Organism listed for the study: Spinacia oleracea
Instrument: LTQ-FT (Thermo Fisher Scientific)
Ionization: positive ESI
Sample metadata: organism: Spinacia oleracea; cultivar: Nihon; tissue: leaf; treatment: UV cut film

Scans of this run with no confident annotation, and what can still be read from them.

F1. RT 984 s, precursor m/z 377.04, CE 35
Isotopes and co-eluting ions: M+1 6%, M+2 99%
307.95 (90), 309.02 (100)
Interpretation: Likely inorganic or metal-containing ion. A better scan would help confirm this. (p = 0.78)

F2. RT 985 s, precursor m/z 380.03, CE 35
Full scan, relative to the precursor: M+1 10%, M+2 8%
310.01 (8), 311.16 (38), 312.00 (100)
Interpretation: Likely inorganic or metal-containing ion. A better scan would help confirm this. (p = 0.78)

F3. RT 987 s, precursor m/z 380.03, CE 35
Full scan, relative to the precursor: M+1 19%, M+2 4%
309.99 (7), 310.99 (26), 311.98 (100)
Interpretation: Likely inorganic or metal-containing ion. A better scan would help confirm this. (p = 0.78)
